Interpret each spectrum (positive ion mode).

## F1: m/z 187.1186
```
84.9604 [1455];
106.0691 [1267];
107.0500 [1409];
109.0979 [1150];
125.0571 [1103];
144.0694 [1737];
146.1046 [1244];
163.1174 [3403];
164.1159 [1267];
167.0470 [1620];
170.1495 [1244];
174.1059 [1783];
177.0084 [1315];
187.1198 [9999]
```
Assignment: Tentative composition C10H16N2Na+. Another ion of the same compound would help confirm this. Some main peaks are unassigned, so the spectrum may be mixed. Retention 4.4 min.

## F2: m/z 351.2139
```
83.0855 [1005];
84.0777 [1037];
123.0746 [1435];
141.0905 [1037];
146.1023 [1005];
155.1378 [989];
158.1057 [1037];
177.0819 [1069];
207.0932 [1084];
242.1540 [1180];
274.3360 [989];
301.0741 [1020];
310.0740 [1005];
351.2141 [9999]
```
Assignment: Tentative composition C20H31O5+. This scan alone may not settle the call. Retention 4.5 min.

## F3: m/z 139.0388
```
87.9435 [743];
95.0499 [5087] = C6H7O+;
95.0731 [214];
96.0525 [383];
97.0663 [833];
121.0282 [1284] = C7H5O2+;
122.0331 [810];
139.0400 [9999] = precursor
```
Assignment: C7H7O3+; most likely C7H6O3 as [M+H]+. No structure assigned. Likely class: Benzene and substituted derivatives. This scan alone may not settle the call. Retention 4.3 min.
Structure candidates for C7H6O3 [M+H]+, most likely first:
4-Hydroxybenzoic acid, O=C(O)c1ccc(O)cc1 (0.27)
3-hydroxybenzoic acid, O=C(O)c1cccc(O)c1 (0.04)
other (0.69)

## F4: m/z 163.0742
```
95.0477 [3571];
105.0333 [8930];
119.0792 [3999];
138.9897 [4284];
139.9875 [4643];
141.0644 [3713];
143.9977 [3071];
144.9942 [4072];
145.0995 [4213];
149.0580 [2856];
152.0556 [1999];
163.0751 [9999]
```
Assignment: The ion is C10H11O2+. This scan alone may not settle the call. Some main peaks are unassigned, so the spectrum may be mixed. Retention 4.2 min.

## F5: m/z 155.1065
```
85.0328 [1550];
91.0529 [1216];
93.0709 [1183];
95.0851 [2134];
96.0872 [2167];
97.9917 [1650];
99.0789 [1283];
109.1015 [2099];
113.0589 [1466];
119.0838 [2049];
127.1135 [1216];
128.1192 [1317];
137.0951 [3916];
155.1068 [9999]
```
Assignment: The ion is C9H15O2+. Retention 3.9 min.

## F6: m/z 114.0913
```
87.9303 [298];
96.0796 [1434] = C6H10N+;
97.1190 [801];
114.0918 [9999] = precursor
```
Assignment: C6H12NO+; most likely C6H11NO as [M+H]+. No structure assigned. Retention 4.4 min.

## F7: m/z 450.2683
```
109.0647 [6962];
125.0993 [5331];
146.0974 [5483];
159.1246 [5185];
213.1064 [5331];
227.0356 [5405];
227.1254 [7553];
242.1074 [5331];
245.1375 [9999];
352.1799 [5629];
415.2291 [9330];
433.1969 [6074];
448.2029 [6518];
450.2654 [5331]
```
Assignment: The ion is C21H40NO9+. This scan alone may not settle the call. Retention 4.5 min.

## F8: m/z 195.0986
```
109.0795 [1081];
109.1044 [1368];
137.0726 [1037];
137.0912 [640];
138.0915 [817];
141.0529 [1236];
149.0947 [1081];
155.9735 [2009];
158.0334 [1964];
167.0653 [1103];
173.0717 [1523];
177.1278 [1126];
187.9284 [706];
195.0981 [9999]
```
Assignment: The ion is C9H16NaO3+. Another ion of the same compound would help confirm this. Retention 3.9 min.

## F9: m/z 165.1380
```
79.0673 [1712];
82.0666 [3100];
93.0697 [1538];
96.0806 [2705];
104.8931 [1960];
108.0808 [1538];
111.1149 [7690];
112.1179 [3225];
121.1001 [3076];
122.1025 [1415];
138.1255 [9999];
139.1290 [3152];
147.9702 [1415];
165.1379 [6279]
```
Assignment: The ion is C10H17N2+. This scan alone may not settle the call. Some main peaks are unassigned, so the spectrum may be mixed. Retention 4.4 min.

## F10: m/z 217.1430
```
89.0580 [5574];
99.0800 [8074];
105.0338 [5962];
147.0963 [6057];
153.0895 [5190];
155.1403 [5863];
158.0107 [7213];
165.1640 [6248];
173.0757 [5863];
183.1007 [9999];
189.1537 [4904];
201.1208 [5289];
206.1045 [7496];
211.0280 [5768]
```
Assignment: Tentative composition C11H21O4+. Some main peaks are unassigned, so the spectrum may be mixed. Retention 4.3 min.

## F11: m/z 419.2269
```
125.0971 [2536];
171.0966 [1468];
189.1108 [1394] = C9H17O4+;
213.1094 [2937];
227.1264 [2479] = C12H19O4+;
228.1323 [1394];
231.1255 [2237];
245.1367 [3364] = C12H21O5+;
246.1427 [1144];
383.2099 [1886];
384.2140 [1394] = C20H32O7+•;
387.2477 [1194];
401.2153 [9999] = C20H33O8+;
402.2228 [2079] = C20H34O8+•
```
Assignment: Tentative composition C20H35O9+. Retention 4.3 min.

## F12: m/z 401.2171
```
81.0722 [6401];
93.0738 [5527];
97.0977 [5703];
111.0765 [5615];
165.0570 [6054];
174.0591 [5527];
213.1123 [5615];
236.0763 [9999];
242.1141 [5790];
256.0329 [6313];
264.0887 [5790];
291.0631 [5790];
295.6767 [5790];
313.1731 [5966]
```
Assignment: Tentative composition C20H33O8+. Another ion of the same compound would help confirm this. Some main peaks are unassigned, so the spectrum may be mixed. Retention 4.2 min.

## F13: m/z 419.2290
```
111.0787 [872];
125.0957 [1399] = C8H13O+;
171.1009 [1399] = C9H15O3+;
189.1130 [1319];
213.1127 [4089] = C11H17O4+;
214.1124 [1127];
227.1279 [4506] = C12H19O4+;
228.1299 [1161];
229.1385 [725];
231.1215 [3840] = C11H19O5+;
245.1383 [2549] = C12H21O5+;
383.2060 [2583] = C20H31O7+;
401.2180 [9999] = C20H33O8+;
402.2213 [1959]
```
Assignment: Tentative composition C20H35O9+. Retention 4.3 min.

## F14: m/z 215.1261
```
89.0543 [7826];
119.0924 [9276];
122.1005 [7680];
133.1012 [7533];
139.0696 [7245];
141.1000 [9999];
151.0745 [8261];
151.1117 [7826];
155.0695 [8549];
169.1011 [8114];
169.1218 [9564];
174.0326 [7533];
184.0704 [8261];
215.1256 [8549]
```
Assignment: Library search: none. No formula scored well. Precursor loses CH2O2 to 169.1218. Low-mass fragments fit 151.1117 C10H15O+. Retention 3.9 min.

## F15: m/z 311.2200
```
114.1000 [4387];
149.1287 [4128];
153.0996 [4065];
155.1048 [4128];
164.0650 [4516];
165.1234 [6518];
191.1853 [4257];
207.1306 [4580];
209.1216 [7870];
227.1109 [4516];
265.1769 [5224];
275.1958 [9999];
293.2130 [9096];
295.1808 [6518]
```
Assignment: Tentative composition C18H31O4+. Some main peaks are unassigned, so the spectrum may be mixed. Retention 3.9 min.

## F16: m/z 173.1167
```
93.0661 [1575];
95.0499 [781] = C6H7O+;
95.0850 [3366] = C7H11+;
109.0629 [768];
109.0972 [947];
113.0577 [1293];
127.1085 [820];
137.0967 [1152] = C9H13O+;
138.0706 [871];
138.0939 [909];
155.1058 [9999] = C9H15O2+;
156.1110 [2048];
163.0354 [756];
173.1188 [743]
```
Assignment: C9H17O3+; most likely C9H16O3 as [M+H]+. No structure assigned. This scan alone may not settle the call. Retention 3.9 min.
Structure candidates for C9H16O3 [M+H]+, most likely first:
Hexacyclonate, O=C(O)CC1(CO)CCCCC1 (0.22)
6-(2-hydroxybutyl)oxan-2-one, CCC(O)CC1CCCC(=O)O1 (0.08)
FA 9:1+1O, O=CCCCCCCCC(=O)O (0.07)
8-oxo-nonanoic acid, CC(=O)CCCCCCC(=O)O (0.06)
other (0.57)

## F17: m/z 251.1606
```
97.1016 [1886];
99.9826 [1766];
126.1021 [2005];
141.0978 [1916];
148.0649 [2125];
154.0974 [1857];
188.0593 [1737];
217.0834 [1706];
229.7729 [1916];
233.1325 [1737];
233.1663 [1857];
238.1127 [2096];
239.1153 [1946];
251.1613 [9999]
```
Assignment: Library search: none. No formula scored well. Low-mass fragments fit 97.1016 C7H13+. Retention 4.1 min.

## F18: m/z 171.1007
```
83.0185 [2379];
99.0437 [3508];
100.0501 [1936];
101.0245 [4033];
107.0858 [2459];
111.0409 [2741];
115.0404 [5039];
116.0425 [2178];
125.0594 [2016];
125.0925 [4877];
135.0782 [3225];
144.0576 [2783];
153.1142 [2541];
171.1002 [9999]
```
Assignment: The ion is C9H15O3+. This scan alone may not settle the call. Retention 4.2 min.

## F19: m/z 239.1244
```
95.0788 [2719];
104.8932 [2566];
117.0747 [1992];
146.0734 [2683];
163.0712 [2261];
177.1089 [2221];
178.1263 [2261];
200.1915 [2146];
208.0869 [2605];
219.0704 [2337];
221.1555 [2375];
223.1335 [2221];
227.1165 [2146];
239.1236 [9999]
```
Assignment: Tentative composition C11H20NaO4+. Another ion of the same compound would help confirm this. Some main peaks are unassigned, so the spectrum may be mixed. Retention 4.5 min.

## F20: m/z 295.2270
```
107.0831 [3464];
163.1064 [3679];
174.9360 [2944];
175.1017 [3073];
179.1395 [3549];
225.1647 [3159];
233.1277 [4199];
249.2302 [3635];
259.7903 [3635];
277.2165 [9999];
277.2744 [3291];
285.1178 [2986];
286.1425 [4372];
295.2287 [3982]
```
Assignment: Tentative composition C18H31O3+. Some main peaks are unassigned, so the spectrum may be mixed. Retention 4.3 min.

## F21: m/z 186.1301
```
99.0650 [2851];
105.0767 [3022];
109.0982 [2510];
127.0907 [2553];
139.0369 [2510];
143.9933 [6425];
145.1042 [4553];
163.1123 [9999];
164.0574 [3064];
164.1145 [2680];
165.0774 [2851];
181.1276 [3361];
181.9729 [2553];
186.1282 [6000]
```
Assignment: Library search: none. No formula scored well. Retention 3.9 min.

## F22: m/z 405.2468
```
97.0991 [1597];
125.0943 [2395];
143.1049 [917];
171.1005 [2297] = C9H15O3+;
189.1138 [1870];
217.1421 [3039] = C11H21O4+;
227.1254 [2262];
229.1426 [784] = C12H21O4+;
245.1365 [2788] = C12H21O5+;
246.1308 [854];
369.2263 [2724] = C20H33O6+;
387.2369 [9999] = C20H35O7+;
388.2402 [2031];
389.2416 [1050]
```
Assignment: Tentative composition C20H37O8+. Retention 4.3 min.

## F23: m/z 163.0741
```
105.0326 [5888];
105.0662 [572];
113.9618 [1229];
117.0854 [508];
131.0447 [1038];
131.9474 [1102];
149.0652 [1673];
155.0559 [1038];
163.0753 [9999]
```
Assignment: Tentative composition C10H11O2+. Retention 4.2 min.

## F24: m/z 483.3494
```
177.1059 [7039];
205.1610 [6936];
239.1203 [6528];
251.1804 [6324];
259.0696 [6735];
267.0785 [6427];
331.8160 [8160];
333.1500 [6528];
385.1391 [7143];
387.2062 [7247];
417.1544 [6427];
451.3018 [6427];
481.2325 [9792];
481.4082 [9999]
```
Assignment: Tentative composition C24H51O9+. This scan alone may not settle the call. Some main peaks are unassigned, so the spectrum may be mixed. Retention 4.6 min.

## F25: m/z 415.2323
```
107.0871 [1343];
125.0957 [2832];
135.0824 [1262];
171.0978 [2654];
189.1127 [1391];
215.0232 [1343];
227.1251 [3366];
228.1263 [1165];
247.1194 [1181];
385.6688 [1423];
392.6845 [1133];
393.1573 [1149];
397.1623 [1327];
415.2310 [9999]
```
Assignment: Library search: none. No formula scored well. Retention 4.5 min.

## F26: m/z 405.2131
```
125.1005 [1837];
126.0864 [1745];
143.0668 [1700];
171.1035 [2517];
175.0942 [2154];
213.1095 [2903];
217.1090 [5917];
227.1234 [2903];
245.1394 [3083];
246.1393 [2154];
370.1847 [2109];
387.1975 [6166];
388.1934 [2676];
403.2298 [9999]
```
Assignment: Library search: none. No formula scored well. Retention 4.0 min.

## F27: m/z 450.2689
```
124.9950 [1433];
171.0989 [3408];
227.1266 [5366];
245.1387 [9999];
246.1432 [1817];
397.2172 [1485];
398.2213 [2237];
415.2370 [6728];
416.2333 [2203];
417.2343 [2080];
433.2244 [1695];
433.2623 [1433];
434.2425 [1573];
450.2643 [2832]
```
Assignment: The ion is C21H40NO9+. This scan alone may not settle the call. Retention 4.5 min.

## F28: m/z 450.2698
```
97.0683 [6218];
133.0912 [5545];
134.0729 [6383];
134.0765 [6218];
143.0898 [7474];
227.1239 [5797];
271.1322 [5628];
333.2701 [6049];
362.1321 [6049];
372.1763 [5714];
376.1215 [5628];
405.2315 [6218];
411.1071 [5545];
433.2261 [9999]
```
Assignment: Tentative composition C21H40NO9+. This scan alone may not settle the call. Some main peaks are unassigned, so the spectrum may be mixed. Retention 4.5 min.

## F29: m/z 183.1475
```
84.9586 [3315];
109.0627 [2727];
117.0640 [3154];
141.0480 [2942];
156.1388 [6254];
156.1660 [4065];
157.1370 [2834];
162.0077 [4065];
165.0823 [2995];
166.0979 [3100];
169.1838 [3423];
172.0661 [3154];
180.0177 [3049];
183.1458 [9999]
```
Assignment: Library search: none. No formula scored well. Retention 3.9 min.

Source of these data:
Source: Homo sapiens
MS platform: maXis
Run details: method: C18 reverse phase, ESI positive, maXis Impact HD; material: skin swab, middle finger; clinical group: healthy; extract: ethanol-water (1:1)
Title: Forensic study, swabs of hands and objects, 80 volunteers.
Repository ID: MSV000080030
